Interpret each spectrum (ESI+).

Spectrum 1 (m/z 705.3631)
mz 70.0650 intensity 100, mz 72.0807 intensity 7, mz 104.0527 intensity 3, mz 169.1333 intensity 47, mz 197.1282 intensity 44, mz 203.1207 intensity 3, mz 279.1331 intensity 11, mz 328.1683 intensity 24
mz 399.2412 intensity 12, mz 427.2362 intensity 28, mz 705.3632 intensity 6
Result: Ion C34H53N6O8S+, likely [M+H]+ of C34H52N6O8S; structure open. Class: Polypeptides. Confidence 0.81. Observed at 4.4 min.
Assigned peaks: 70.0650 C4H8N+; 72.0807 C4H10N+; 169.1333 C9H17N2O+; 197.1282 C10H17N2O2+; 279.1331 C14H19N2O4+; 705.3632 C34H53N6O8S+ precursor
Structure candidates for C34H52N6O8S [M+H]+, most likely first: CSCCC(NC(=O)C(NC(=O)C1CCCN1)C(C)C)C(=O)NC(C(=O)N1CCCC1C(=O)NC(Cc1ccc(O)cc1)C(=O)O)C(C)C (in silico) (0.11); something else (0.89)

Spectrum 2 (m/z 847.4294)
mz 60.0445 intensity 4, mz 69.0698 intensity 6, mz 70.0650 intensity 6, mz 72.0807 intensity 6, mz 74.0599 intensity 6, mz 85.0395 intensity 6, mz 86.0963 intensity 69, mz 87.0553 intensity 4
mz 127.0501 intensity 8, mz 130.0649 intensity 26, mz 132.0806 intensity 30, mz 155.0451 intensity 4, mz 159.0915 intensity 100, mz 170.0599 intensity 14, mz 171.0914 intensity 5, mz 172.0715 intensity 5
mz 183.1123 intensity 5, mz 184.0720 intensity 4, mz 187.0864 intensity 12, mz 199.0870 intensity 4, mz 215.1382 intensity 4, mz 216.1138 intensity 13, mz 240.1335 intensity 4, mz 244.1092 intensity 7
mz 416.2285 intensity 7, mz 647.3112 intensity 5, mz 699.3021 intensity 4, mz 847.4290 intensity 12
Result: Small ions: 172.0715 C6H10N3O3+, 159.0915 C10H11N2+, 132.0806 C9H10N+, 130.0649 C9H8N+, 127.0501 C5H7N2O2+, 86.0963 C5H12N+, 85.0395 C3H5N2O+, 74.0599 C3H8NO+, 72.0807 C4H10N+, 70.0650 C4H8N+, 69.0698 C5H9+. Formula: undetermined. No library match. Observed at 4.4 min.

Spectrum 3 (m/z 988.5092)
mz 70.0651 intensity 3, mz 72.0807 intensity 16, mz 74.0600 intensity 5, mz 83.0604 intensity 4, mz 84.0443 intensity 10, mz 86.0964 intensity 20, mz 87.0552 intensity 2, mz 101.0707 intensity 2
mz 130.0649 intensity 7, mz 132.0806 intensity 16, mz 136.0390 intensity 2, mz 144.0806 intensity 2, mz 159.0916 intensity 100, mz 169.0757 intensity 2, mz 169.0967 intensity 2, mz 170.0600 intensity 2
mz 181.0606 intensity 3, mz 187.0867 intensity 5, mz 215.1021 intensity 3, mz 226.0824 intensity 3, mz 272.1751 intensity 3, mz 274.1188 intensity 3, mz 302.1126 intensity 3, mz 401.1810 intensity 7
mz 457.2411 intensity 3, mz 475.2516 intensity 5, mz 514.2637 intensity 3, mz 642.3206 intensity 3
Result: Tentative composition C45H70N11O14+. Confidence 0.56. Observed at 4.6 min.
Assigned peaks: 72.0807 C4H10N+; 74.0600 C3H8NO+; 84.0443 C4H6NO+; 86.0964 C5H12N+; 130.0649 C9H8N+; 132.0806 C9H10N+; 159.0916 C10H11N2+; 187.0867 C11H11N2O+

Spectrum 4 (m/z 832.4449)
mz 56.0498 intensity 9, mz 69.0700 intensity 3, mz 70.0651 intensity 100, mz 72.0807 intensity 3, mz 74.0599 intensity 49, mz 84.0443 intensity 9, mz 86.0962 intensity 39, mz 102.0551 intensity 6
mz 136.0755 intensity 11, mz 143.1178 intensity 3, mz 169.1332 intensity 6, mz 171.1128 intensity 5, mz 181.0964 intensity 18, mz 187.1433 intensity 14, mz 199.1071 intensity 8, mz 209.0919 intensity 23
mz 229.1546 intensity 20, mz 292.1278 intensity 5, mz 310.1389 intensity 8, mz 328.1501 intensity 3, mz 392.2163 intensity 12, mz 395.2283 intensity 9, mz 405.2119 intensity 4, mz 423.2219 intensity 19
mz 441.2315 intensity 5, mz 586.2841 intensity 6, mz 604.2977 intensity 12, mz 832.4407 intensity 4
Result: Small ions: 171.1128 C8H15N2O2+, 169.1332 C9H17N2O+, 136.0755 C8H10NO+, 102.0551 C4H8NO2+, 86.0962 C5H12N+, 84.0443 C4H6NO+, 74.0599 C3H8NO+, 70.0651 C4H8N+, 56.0498 C3H6N+. Formula: undetermined. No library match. Observed at 4.6 min.

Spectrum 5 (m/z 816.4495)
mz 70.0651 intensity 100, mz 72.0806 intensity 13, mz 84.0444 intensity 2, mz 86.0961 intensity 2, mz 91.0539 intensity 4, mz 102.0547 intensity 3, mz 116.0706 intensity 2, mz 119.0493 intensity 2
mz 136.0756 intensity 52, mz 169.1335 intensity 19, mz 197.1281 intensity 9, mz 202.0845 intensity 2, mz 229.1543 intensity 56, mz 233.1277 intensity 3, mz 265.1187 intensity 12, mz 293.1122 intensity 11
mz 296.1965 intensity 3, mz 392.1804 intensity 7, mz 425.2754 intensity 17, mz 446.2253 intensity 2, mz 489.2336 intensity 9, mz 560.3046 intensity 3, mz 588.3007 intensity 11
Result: Ion C40H62N7O11+, likely [M+H]+ of C40H61N7O11; structure open. Class: Carboxylic acids and derivatives. Confidence 0.90. Observed at 4.7 min.
Assigned peaks: 70.0651 C4H8N+; 72.0806 C4H10N+; 91.0539 C7H7+; 136.0756 C8H10NO+; 169.1335 C9H17N2O+; 197.1281 C10H17N2O2+; 229.1543 C11H21N2O3+; 293.1122 C14H17N2O5+; 392.1804 C19H26N3O6+; 588.3007 C29H42N5O8+

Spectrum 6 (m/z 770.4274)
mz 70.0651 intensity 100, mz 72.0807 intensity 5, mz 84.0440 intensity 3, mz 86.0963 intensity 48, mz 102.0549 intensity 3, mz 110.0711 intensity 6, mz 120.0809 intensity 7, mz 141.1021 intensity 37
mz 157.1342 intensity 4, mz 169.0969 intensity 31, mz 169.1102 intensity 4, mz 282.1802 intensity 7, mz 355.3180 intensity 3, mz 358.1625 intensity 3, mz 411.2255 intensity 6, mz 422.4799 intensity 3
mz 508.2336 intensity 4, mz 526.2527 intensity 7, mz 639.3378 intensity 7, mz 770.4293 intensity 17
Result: Small ions: 169.0969 C8H13N2O2+, 141.1021 C7H13N2O+, 120.0809 C8H10N+, 110.0711 C5H8N3+, 86.0963 C5H12N+, 70.0651 C4H8N+. Formula: undetermined. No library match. Observed at 4.8 min.

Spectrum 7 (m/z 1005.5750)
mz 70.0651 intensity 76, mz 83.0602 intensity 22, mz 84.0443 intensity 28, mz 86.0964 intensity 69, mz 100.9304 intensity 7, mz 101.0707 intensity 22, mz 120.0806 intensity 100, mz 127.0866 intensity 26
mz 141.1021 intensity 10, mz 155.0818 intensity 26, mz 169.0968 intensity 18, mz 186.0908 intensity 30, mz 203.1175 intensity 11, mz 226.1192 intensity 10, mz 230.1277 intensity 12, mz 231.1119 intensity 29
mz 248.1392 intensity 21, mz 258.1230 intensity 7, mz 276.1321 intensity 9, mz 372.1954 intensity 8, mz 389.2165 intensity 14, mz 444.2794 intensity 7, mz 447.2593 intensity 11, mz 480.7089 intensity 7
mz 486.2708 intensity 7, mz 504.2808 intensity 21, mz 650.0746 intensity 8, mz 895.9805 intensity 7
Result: Small ions: 169.0968 C8H13N2O2+, 155.0818 C7H11N2O2+, 141.1021 C7H13N2O+, 127.0866 C6H11N2O+, 120.0806 C8H10N+, 101.0707 C4H9N2O+, 86.0964 C5H12N+, 84.0443 C4H6NO+, 83.0602 C4H7N2+, 70.0651 C4H8N+. Formula: undetermined. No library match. Observed at 5.3 min.

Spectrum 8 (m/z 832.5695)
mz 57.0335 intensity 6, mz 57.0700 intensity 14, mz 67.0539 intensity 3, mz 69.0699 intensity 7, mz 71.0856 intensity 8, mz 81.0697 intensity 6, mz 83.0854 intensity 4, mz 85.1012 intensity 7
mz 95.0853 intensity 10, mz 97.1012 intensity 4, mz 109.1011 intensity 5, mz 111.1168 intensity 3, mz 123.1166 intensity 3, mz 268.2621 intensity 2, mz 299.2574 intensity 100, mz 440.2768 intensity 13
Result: Small ions: 95.0853 C7H11+, 85.1012 C6H13+, 81.0697 C6H9+, 71.0856 C5H11+, 69.0699 C5H9+, 57.0700 C4H9+, 57.0335 C3H5O+. Formula: undetermined. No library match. Observed at 7.1 min.

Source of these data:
Sample origin: Mus musculus
Mass spectrometer: Q Exactive
Title: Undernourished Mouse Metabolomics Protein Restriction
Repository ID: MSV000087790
